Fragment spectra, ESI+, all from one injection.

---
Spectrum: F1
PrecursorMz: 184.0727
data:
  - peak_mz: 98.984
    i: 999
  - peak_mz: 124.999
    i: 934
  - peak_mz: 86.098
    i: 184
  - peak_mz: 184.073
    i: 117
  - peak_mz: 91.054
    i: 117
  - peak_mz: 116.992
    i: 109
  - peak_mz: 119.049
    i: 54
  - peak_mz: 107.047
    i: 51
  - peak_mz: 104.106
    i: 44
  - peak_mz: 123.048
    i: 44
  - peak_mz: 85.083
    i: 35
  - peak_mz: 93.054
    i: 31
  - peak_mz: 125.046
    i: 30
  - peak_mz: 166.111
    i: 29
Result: Composition C5H15NO4P+; not identified further. This scan alone may not settle the call. Retention time: 0.3 min.
Peaks: 98.984 = H4O4P+ (C5H11N lost); 104.106 = C5H14NO+ (HPO3 lost); 124.999 = C2H6O4P+ (C3H9N lost); 184.073 = C5H15NO4P+ (precursor)

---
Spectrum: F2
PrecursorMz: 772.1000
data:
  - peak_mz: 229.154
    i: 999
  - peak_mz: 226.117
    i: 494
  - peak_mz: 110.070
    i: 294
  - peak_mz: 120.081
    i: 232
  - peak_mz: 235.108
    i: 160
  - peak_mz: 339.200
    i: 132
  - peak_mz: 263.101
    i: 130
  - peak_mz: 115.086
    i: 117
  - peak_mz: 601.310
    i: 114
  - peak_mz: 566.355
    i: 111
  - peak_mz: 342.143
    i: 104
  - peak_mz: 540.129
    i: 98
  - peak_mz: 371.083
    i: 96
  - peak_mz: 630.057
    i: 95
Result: By mass alone: 120.081 C8H10N+, 115.086 C5H11N2O+, 110.070 C5H8N3+. Retention time: 4.7 min.

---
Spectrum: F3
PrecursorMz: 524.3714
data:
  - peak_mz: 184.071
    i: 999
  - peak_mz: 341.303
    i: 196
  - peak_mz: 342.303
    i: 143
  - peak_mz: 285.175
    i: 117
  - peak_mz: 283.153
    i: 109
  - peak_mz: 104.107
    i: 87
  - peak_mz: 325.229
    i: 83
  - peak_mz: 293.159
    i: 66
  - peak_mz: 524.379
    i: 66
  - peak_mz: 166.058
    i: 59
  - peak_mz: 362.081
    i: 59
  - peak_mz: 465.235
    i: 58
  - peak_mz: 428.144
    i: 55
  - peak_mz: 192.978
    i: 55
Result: Composition C26H55NO7P+; not identified further. Retention time: 7.2 min.

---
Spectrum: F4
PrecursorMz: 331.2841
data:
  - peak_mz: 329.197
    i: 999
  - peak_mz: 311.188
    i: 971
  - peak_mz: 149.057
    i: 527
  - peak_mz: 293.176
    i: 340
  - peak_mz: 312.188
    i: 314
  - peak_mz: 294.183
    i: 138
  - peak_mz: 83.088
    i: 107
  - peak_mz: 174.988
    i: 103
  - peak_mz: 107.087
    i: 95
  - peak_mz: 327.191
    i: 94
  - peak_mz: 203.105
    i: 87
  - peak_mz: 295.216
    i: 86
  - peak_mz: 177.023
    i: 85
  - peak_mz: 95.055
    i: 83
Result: Composition C19H39O4+; not identified further. This scan alone may not settle the call. Some main peaks are unassigned, so the spectrum may be mixed. Retention time: 7.9 min.

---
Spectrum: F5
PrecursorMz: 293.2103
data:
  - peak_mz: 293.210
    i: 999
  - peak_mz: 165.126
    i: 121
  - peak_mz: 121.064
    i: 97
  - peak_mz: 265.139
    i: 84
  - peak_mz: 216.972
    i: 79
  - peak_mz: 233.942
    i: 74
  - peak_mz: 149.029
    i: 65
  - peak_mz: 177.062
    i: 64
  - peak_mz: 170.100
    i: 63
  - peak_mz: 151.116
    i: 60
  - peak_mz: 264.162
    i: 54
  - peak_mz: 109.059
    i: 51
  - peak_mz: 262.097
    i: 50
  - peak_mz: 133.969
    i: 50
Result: Tentative composition C18H29O3+. This scan alone may not settle the call. Retention time: 6.3 min.

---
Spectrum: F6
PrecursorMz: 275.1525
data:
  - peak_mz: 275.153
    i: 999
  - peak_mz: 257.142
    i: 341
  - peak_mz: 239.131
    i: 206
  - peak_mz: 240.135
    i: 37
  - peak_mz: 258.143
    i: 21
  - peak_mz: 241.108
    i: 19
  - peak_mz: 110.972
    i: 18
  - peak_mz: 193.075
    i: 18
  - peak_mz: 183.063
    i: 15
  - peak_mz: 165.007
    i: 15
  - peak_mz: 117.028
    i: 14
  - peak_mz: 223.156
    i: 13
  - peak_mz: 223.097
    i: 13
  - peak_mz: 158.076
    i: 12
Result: Precursor loses H2O to 257.142, 2 H2O to 239.131. Retention time: 6.9 min.

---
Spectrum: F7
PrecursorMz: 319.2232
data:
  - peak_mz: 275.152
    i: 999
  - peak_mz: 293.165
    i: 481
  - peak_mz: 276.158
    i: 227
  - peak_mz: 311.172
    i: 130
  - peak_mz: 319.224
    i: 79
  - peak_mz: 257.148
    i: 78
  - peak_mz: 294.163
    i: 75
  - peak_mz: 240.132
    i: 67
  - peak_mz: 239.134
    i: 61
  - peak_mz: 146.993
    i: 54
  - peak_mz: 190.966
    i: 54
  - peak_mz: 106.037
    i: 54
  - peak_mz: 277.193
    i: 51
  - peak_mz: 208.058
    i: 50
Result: Tentative composition C18H32NaO3+. Another ion of the same compound would help confirm this. Some main peaks are unassigned, so the spectrum may be mixed. Retention time: 7.0 min.

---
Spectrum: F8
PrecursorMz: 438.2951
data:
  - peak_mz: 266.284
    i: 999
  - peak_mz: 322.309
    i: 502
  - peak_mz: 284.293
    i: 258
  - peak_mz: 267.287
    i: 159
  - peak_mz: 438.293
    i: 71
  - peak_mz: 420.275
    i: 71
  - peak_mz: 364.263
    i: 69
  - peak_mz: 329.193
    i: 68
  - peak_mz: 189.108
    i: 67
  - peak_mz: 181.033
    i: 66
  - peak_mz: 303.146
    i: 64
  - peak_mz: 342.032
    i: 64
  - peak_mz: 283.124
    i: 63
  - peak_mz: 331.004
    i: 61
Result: Composition C21H45NO6P+; not identified further. This scan alone may not settle the call. Retention time: 6.6 min.
Peaks: 266.284 = C18H36N+; 438.293 = C21H45NO6P+ (precursor)

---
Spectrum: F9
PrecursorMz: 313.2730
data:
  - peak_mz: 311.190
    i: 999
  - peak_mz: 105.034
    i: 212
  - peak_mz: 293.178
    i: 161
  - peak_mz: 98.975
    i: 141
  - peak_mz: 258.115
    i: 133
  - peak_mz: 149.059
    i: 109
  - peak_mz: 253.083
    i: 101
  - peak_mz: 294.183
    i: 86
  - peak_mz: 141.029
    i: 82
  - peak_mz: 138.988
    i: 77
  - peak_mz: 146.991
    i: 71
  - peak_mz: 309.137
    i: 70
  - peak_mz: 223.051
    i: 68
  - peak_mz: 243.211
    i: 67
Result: Tentative composition C19H37O3+. Another ion of the same compound would help confirm this. Some main peaks are unassigned, so the spectrum may be mixed. Retention time: 7.9 min.

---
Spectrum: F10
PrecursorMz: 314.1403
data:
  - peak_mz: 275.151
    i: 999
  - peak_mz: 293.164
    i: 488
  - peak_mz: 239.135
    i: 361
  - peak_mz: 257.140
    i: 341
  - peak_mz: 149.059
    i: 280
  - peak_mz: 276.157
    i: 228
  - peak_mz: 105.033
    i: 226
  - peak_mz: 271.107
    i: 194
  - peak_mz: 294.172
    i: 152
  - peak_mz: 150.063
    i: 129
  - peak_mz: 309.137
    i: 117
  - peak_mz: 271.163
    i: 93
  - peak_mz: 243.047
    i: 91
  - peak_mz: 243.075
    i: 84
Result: Tentative composition C18H20NO4+. This scan alone may not settle the call. Some main peaks are unassigned, so the spectrum may be mixed. Retention time: 7.0 min.

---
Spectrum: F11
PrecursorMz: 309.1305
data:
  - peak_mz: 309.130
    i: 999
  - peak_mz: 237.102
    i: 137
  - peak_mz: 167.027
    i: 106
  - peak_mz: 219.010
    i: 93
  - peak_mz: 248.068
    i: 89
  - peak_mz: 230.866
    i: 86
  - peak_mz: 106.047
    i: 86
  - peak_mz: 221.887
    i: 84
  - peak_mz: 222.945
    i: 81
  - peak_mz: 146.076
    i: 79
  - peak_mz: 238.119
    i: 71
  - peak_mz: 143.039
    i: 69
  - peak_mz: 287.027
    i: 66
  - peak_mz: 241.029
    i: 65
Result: Composition C14H22NaO6+; not identified further. Another ion of the same compound would help confirm this. Retention time: 5.2 min.

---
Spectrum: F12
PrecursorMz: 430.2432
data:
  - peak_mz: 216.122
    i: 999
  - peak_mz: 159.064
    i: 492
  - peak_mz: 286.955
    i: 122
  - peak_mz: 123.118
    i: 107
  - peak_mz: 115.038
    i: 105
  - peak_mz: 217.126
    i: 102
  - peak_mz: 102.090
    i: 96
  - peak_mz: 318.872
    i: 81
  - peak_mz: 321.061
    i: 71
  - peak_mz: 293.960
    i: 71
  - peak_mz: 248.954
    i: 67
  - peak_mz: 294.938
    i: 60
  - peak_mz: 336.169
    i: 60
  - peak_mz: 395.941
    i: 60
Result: Tentative composition C21H36NO8+. This scan alone may not settle the call. Retention time: 3.4 min.
Peaks: 115.038 = C5H7O3+; 216.122 = C10H18NO4+

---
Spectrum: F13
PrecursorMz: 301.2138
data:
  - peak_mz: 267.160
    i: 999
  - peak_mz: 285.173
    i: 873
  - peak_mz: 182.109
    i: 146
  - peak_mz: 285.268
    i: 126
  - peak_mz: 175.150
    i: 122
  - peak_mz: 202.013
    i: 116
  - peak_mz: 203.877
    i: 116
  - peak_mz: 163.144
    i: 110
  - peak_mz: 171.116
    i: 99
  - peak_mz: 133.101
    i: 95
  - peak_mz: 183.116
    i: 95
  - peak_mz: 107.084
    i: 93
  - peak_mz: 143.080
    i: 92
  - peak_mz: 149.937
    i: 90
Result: Tentative composition C18H30NaO2+. This scan alone may not settle the call. Some main peaks are unassigned, so the spectrum may be mixed. Retention time: 7.7 min.

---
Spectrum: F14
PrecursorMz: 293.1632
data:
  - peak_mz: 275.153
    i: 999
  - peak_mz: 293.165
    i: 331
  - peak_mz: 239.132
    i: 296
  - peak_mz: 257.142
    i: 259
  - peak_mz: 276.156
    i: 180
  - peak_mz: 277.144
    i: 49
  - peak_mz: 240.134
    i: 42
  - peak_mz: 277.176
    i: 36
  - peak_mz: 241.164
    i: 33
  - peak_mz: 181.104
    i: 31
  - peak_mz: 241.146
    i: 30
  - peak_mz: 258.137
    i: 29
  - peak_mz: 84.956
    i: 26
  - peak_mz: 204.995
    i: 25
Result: Precursor loses H2O to 275.153, 2 H2O to 257.142, 3 H2O to 239.132. Retention time: 7.0 min.

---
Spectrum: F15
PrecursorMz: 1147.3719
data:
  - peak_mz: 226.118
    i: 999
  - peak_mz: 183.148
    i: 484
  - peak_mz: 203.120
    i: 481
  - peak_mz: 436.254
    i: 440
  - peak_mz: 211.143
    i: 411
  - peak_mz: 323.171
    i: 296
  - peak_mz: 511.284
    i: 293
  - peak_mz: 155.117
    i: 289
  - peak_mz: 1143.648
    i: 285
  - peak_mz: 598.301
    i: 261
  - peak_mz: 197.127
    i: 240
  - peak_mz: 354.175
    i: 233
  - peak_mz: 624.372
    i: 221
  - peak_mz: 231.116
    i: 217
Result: Unassigned. Retention time: 5.2 min.

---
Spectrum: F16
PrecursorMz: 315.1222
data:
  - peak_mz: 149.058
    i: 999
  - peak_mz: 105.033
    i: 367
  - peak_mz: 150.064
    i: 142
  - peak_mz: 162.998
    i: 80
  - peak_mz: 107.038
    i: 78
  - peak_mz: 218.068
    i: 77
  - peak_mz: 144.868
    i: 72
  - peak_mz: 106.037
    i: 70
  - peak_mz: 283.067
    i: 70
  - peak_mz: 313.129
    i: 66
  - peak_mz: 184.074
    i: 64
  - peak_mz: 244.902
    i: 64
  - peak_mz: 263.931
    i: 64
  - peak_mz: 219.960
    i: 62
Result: Tentative composition C18H19O5+. Some main peaks are unassigned, so the spectrum may be mixed. Retention time: 4.2 min.

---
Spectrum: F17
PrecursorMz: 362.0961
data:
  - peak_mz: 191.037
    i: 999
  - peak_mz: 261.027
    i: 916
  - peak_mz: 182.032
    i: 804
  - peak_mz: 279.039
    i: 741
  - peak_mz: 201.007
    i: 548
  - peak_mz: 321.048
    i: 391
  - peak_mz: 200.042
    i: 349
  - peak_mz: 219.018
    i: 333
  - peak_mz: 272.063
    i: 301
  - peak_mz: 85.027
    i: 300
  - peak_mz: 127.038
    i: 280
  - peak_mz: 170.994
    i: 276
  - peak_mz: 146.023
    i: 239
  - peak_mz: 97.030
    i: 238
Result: Precursor loses C6H10O5 to 200.042, C6H12O6 to 182.032. Retention time: 0.4 min.

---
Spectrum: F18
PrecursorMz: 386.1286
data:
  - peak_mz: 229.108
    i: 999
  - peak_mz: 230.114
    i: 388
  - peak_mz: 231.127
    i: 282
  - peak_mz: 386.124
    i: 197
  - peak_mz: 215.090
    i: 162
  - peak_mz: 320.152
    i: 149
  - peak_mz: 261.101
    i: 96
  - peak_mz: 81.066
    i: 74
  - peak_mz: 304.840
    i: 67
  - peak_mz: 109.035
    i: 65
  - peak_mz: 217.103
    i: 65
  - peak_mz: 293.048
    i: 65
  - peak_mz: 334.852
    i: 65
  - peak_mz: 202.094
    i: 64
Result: Ion C18H20N5O3S+, likely [M+H]+ of C18H19N5O3S; structure open. Retention time: 5.3 min.
Peaks: 202.094 = C6H12N5O3+; 215.090 = C14H15S+; 229.108 = C12H13N4O+; 293.048 = C15H9N4OS+ (C3H11NO2 lost); 386.124 = C18H20N5O3S+ (precursor)
Structure candidates for C18H19N5O3S [M+H]+, most likely first: COc1ccc(C)c(Nc2nccnc2NS(=O)(=O)c2cccc(N)c2)c1 (0.16); Nc1ccc(S(=O)(=O)Nc2nc3ccccc3nc2N2CCOCC2)cc1 (0.03); not listed (0.81)

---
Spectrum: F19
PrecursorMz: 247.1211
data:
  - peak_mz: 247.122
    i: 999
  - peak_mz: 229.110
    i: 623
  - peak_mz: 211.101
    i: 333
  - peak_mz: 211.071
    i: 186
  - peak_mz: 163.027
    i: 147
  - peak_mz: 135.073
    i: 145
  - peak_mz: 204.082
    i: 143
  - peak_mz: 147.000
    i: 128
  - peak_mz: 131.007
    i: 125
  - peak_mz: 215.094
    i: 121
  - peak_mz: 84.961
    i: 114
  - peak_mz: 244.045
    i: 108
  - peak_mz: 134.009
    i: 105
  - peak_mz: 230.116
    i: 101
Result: Precursor loses H2O to 229.110, 2 H2O to 211.101. Retention time: 6.1 min.

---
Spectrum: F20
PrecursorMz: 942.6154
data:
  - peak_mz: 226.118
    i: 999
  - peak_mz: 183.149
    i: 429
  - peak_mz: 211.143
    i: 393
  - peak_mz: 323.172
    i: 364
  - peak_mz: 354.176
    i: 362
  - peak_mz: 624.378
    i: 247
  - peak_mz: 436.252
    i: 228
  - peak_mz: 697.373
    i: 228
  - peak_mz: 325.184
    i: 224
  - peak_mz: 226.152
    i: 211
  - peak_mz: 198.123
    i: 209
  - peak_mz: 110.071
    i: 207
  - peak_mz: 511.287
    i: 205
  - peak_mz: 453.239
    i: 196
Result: By mass alone: 110.071 C5H8N3+. Retention time: 5.1 min.

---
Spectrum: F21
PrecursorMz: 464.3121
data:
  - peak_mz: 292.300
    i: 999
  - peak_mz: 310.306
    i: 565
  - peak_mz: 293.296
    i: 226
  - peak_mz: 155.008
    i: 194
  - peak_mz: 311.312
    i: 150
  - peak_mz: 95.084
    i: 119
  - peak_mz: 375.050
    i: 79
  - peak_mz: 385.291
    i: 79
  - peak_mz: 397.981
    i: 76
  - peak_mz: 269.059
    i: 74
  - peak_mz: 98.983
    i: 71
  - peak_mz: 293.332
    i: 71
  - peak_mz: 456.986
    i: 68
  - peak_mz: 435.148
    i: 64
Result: Probably LPE O-18:2, C23H46NO6P, as [M+H]+. Retention time: 6.8 min.

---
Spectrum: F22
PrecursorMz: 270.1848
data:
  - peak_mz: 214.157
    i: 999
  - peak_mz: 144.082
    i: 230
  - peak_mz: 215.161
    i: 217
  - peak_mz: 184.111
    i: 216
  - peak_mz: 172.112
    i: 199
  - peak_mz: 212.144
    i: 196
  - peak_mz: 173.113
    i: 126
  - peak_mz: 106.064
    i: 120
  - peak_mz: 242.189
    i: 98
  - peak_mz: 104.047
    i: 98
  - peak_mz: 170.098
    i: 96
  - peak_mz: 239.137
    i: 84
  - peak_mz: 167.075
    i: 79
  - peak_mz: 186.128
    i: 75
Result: Composition C18H24NO+; not identified further. This scan alone may not settle the call. Some main peaks are unassigned, so the spectrum may be mixed. Retention time: 7.1 min.

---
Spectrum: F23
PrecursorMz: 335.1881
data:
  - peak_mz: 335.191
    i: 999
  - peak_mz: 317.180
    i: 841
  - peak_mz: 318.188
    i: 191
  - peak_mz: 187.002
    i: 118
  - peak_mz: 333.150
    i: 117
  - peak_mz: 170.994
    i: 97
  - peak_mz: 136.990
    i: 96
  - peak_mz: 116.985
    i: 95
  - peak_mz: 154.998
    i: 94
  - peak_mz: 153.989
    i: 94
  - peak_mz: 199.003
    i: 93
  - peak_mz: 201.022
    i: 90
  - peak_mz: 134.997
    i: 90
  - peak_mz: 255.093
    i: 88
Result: Tentative formulas, best first: C16H31O5S+ 0.09. Retention time: 7.7 min.

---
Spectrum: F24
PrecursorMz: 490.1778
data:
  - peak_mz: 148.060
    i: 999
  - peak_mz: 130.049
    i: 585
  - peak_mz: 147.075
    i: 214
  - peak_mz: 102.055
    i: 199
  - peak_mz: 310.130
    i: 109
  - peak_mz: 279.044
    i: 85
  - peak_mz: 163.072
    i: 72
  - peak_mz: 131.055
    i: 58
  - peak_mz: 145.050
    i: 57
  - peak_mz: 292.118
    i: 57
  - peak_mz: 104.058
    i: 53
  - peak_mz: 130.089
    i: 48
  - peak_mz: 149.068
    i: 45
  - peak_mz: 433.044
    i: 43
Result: Probably not a sample metabolite as such: magnesium adduct ion, MgC17H30N4O11+. Retention time: 0.5 min.

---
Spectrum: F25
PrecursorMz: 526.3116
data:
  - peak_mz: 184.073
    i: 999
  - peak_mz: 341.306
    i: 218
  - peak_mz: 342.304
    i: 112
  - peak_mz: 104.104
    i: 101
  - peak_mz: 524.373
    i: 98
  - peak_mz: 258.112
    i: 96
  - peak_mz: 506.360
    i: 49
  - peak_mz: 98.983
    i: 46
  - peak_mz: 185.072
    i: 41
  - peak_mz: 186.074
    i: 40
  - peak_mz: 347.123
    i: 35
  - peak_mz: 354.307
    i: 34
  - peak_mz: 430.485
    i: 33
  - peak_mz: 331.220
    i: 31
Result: Probably LPS 18:0, C24H48NO9P, as [M+H]+. This scan alone may not settle the call. Retention time: 7.1 min.
Peaks: 184.073 = C5H15NO4P+; 258.112 = C15H16NO3+; 341.306 = C21H41O3+

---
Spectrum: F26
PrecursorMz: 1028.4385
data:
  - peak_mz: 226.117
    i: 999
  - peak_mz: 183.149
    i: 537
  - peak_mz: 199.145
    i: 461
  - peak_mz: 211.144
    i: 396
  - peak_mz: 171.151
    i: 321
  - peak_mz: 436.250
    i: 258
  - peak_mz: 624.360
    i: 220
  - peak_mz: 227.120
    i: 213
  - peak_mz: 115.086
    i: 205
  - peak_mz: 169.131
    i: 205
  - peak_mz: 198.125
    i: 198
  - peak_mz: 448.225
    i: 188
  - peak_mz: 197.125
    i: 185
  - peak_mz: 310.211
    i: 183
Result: By mass alone: 115.086 C5H11N2O+. Retention time: 5.0 min.

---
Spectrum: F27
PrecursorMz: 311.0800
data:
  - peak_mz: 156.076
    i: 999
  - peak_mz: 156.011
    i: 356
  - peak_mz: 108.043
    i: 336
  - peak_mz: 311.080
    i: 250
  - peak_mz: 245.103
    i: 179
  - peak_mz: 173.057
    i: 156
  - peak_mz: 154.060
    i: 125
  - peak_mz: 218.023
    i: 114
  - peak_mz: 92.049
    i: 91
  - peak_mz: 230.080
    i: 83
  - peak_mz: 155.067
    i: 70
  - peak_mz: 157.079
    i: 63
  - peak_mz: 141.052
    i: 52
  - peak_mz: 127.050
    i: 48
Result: Likely Sulfadimethoxine, COc1cc(NS(=O)(=O)c2ccc(N)cc2)nc(OC)n1 (C12H14N4O4S, [M+H]+). Retention time: 3.8 min.
Peaks: 92.049 = C6H6N+ from *c1ccc(N)cc1; 127.050 = C5H7N2O2+; 154.060 = C6H8N3O2+ from *Nc1cc(OC)nc(OC)n1; 156.011 = C6H6NO2S+ from *S(=O)(=O)c1ccc(N)cc1; 156.076 = C6H10N3O2+ from *Nc1cc(OC)nc(OC)n1; 218.023 = C6H8N3O4S+ from *S(=O)(=O)Nc1cc(OC)nc(OC)n1; 245.103 = C12H13N4O2+ (H2O2S lost); 311.080 = C12H15N4O4S+ (precursor)
Structure candidates for C12H14N4O4S [M+H]+, most likely first: Sulfadimethoxine, COc1cc(NS(=O)(=O)c2ccc(N)cc2)nc(OC)n1 (0.79); sulphamoprine, COc1cc(OC)nc(NS(=O)(=O)c2ccc(N)cc2)n1 (0.09); Sulfadoxine, COc1ncnc(NS(=O)(=O)c2ccc(N)cc2)c1OC (0.05); not listed (0.07)

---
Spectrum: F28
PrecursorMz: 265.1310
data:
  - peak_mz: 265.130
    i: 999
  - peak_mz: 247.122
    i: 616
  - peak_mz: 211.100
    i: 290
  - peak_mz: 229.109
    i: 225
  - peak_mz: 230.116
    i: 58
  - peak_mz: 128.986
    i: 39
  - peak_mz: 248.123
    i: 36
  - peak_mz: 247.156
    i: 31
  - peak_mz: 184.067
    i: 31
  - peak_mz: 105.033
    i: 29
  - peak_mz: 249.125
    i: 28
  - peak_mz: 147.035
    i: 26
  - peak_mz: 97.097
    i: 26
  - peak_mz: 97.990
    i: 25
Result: Tentative formulas, best first: C10H22N2O4P+ 0.87. Top candidate: [M+H]+ of C10H21N2O4P. Under C10H22N2O4P+: fragment formulas: 247.122 C10H20N2O3P+, 105.033 C7H5O+. Precursor loses H2O to 247.122, 2 H2O to 229.109, 3 H2O to 211.100. Retention time: 6.1 min.

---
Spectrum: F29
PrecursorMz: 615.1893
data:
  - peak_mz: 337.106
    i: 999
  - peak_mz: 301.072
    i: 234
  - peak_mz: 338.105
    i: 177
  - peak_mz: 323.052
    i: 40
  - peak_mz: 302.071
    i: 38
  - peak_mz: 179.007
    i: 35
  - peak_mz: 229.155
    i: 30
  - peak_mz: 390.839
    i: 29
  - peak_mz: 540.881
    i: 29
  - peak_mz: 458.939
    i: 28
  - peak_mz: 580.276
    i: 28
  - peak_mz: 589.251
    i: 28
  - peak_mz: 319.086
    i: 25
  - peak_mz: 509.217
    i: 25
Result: Not annotated. Retention time: 2.6 min.

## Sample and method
Sample origin: Homo sapiens
Acquired on: maXis
Material: breast milk
Method: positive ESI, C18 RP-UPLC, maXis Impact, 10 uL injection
Extract: methanol-water (4:1)
Clinical group: healthy
